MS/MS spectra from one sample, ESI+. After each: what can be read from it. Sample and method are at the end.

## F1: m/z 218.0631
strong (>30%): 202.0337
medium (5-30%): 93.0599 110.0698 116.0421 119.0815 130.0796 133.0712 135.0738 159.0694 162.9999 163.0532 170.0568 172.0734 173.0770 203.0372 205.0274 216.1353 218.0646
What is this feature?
Best ion formula, uncertain: C12H12NOS+. Much of the strong signal is not assigned to this ion. Elutes at 3.9 min.

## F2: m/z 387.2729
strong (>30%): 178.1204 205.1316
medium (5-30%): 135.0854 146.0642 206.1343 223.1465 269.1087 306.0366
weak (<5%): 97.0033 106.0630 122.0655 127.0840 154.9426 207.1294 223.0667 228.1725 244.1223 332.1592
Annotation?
Composition C20H36N4NaO2+; not identified further. This scan alone may not settle the call. Elutes at 4.1 min.
Fragment ions: m/z 97.0033 C3HN2O2+; m/z 106.0630 C5H9NNa+; m/z 127.0840 C4H12N2NaO+; m/z 178.1204 C9H17NNaO+

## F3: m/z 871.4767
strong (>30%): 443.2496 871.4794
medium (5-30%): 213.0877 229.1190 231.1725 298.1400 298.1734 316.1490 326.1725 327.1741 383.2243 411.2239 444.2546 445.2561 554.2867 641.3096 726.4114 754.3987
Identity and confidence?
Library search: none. No formula scored well. Elutes at 4.1 min.

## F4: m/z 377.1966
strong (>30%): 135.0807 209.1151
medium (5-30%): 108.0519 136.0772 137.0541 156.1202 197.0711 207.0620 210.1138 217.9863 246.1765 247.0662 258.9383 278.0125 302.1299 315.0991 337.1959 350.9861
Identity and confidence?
[M+H]+ of C21H28O6, probably Bisphenol A bis(2,3-dihydroxypropyl) ether, CC(C)(c1ccc(OCC(O)CO)cc1)c1ccc(OCC(O)CO)cc1. Much of the strong signal is not assigned to this ion. Elutes at 4.7 min.

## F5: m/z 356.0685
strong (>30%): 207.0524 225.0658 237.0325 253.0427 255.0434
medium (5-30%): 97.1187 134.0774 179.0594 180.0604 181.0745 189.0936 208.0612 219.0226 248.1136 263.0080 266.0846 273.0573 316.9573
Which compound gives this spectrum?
Best ion formula, uncertain: C17H14N3O4S+. Elutes at 4.9 min.
Possible structures for C17H13N3O4S [M+H]+ (probability): O=C(O)CNC(=O)CSC(=O)c1cccc2nc3ccccc3nc12 (in silico) 20%; something else 80%
Fragment ions: m/z 179.0594 C12H7N2+; m/z 181.0745 C12H9N2+; m/z 207.0524 C10H9NO4+•; m/z 208.0612 C10H10NO4+; m/z 219.0226 C10H7N2O2S+; m/z 225.0658 C13H9N2O2+; m/z 237.0325 C10H9N2O3S+; m/z 253.0427 C14H9N2OS+; m/z 273.0573 C15H13O3S+

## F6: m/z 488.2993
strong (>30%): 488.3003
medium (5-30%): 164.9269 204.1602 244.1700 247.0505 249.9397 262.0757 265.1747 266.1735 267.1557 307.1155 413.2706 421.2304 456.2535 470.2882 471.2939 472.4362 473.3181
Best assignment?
Best ion formula, uncertain: C26H43NNaO6+. This scan alone may not settle the call. Elutes at 5.0 min.

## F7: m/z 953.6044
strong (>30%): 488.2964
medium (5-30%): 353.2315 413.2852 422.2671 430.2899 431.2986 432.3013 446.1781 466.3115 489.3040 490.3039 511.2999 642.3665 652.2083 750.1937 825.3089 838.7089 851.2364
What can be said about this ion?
Best ion formula, uncertain: C52H86N2NaO12+. Elutes at 5.0 min.
Fragment ions: m/z 430.2899 C24H41NNaO4+; m/z 642.3665 C36H52NO9+

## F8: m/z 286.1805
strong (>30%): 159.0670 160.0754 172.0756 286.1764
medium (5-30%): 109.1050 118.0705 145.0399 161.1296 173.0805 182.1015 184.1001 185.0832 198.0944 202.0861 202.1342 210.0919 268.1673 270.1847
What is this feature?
Likely formula C18H23NO2 ([M+H]+, ion C18H24NO2+). Elutes at 5.0 min.

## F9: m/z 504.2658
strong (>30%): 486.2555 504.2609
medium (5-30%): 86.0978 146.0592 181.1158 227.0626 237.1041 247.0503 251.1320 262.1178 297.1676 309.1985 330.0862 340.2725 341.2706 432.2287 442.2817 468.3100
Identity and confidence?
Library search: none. No formula scored well. Losses from the precursor: H2O to 486.2555. Elutes at 5.1 min.

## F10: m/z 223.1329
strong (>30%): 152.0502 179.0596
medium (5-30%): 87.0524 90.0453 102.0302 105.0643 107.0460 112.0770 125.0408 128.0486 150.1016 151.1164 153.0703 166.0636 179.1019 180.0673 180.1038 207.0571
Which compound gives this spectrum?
Best ion formula, uncertain: C13H19O3+. Much of the strong signal is not assigned to this ion. Elutes at 5.1 min.

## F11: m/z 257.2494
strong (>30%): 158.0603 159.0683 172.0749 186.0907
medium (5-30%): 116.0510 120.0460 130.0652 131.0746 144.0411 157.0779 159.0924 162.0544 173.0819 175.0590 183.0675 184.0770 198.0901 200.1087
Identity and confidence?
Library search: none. No formula scored well. Elutes at 5.3 min.

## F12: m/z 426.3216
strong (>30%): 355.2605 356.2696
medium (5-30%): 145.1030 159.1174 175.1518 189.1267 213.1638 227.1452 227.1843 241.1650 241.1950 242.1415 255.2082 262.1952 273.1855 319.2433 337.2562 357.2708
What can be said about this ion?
Likely cholic acid, CC(CCC(=O)O)C1CCC2C3C(O)CC4CC(O)CCC4(C)C3CC(O)C12C or a close isomer (C24H40O5, [M+NH4]+). Elutes at 5.6 min.

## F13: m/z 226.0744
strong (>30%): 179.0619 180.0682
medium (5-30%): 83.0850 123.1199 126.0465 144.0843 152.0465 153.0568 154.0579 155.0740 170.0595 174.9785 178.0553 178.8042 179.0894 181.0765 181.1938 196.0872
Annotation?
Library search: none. Ranked ion formulas (unconfirmed): C7H16NO5S+ (42% of fragment height). Losses from the precursor: CH2O2 to 180.0682. Low-mass fragments fit 83.0850 C6H11+. Elutes at 6.0 min.

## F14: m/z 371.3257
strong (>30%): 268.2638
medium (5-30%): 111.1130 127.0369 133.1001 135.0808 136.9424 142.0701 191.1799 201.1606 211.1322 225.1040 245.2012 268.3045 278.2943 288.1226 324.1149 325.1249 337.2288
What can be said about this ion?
Composition C21H43N2O3+; not identified further. This scan alone may not settle the call. Elutes at 6.1 min.
Fragment ions: m/z 133.1001 C10H13+; m/z 135.0808 C9H11O+; m/z 191.1799 C14H23+; m/z 201.1606 C10H21N2O2+; m/z 268.2638 C17H34NO+

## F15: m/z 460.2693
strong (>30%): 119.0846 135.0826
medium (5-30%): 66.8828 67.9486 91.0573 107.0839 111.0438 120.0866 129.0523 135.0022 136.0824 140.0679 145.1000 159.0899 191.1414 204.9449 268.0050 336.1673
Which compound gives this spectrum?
Composition C26H38NO6+; not identified further. Elutes at 6.2 min.

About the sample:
Sample origin: Pseudomonas aeruginosa
Acquired on: maXis
Study design: Pseudomonas aeruginosa strains were grown as cultures with or without bicarbonate, and the agar medium was sampled at positions through its depth and width (3D sectioning) for metabolomics. The design compares several strains (PAO1, PA14, and two cystic fibrosis isolates) with and without bicarbonate, along with medium controls.
Strain: PACF08
Treatment: no bicarbonate (control)
Dataset: Bicarbonate and Pseudomonas 3D
MassIVE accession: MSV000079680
